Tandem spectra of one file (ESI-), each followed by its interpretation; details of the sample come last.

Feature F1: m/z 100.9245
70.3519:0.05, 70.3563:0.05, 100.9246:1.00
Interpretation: Reads as inorganic or metal-containing ion. This scan alone may not settle the call. Confidence 0.78. The spectrum may be mixed. Observed at 1137 s. Energy setting: 21.5.

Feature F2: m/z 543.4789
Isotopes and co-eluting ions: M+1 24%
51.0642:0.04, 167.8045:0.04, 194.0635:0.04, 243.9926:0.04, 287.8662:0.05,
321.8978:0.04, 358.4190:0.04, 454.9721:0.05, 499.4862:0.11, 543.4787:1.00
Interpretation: Ion formula C36H63O3-; adduct and structure open. This scan alone may not settle the call. Observed at 1156 s. Energy setting: 21.5.

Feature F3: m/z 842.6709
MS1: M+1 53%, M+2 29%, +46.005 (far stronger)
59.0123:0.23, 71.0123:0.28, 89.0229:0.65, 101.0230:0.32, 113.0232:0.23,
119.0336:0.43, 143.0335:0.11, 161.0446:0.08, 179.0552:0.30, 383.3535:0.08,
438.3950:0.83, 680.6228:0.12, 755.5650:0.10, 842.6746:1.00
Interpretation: Lipid HexCer 42:1;O4 (C48H93NO10, [M-H]-); chains and positions are not fixed. Observed at 1158 s. Energy setting: 21.5.

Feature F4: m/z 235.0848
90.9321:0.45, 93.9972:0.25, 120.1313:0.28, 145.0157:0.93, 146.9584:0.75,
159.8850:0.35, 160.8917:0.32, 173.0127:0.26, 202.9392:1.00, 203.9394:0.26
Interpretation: Reads as inorganic or metal-containing ion. Confidence 0.80. Observed at 1169 s. Energy setting: 21.5.

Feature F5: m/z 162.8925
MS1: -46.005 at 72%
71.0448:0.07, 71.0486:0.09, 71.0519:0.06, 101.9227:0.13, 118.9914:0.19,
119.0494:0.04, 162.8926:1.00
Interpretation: Reads as inorganic or metal-containing ion. This scan alone may not settle the call. Confidence 0.78. Observed at 1204 s. Energy setting: 21.5.

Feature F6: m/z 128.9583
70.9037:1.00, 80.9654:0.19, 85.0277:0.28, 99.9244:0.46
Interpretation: Reads as inorganic or metal-containing ion. Confidence 0.65. The spectrum may be mixed. Observed at 1240 s. Energy setting: 21.5.

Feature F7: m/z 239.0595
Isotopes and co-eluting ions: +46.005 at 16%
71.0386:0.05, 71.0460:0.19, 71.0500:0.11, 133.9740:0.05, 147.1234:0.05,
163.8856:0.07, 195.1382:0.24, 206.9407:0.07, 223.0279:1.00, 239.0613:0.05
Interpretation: Tentative formulas, best first: C8H15O6S- 0.50. If right, neutral C8H16O6S, [M-H]-. Observed at 1244 s. Energy setting: 21.5.

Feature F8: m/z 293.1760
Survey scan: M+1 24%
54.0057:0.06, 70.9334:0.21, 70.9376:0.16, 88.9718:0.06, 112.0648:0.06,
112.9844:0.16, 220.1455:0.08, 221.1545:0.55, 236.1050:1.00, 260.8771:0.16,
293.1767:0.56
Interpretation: Likely formula C17H26O4 ([M-H]-, ion C17H25O4-). This scan alone may not settle the call. Confidence 0.92. Observed at 1266 s. Energy setting: 21.5.

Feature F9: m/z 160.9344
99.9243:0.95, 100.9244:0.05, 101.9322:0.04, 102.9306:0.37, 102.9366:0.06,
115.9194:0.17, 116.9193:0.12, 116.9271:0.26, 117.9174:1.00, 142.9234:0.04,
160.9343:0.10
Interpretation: Reads as inorganic or metal-containing ion. Confidence 0.80. The spectrum may be mixed. Observed at 1273 s. Energy setting: 21.5.

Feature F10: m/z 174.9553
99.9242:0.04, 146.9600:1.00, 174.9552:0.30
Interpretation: Reads as inorganic or metal-containing ion. This scan alone may not settle the call. Confidence 0.78. Observed at 1283 s. Energy setting: 21.5.

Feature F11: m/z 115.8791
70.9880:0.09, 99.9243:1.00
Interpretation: Reads as inorganic or metal-containing ion. This scan alone may not settle the call. Confidence 0.78. The spectrum may be mixed. Observed at 1292 s. Energy setting: 21.5.

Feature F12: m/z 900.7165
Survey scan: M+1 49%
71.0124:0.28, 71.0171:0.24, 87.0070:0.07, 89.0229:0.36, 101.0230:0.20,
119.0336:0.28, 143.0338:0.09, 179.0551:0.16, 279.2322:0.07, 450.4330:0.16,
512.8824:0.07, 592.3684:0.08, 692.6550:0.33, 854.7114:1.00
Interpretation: Assigned ions: 692.6550 C44H86NO4-, 592.3684 C29H54NO11-, 279.2322 C18H31O2-, 179.0551 C6H11O6-. Ion formula C51H98NO11-; adduct and structure open. Observed at 1326 s. Energy setting: 21.5.

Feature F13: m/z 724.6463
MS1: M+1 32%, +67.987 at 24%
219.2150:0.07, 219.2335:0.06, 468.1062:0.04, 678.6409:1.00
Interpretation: Ion formula C44H86NO6-; adduct and structure open. This scan alone may not settle the call. Confidence 0.95. Observed at 1331 s. Energy setting: 21.5.

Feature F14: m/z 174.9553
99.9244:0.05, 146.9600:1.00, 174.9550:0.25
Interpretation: Reads as inorganic or metal-containing ion. Confidence 0.80. Observed at 1336 s. Energy setting: 21.5.

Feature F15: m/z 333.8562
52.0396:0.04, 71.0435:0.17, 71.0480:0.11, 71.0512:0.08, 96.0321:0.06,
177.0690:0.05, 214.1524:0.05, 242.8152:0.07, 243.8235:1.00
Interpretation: Reads as inorganic or metal-containing ion. Confidence 0.80. Observed at 1363 s. Energy setting: 21.5.

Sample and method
Sample origin: Solanum lycopersicum
Acquired on: Thermo Q Exactive Plus Orbitrap
Strain: Moneymaker
Method: C30 reversed phase, negative mode
Extract: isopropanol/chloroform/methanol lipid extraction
Treatment: control (no waterlogging)
Material: roots
Project: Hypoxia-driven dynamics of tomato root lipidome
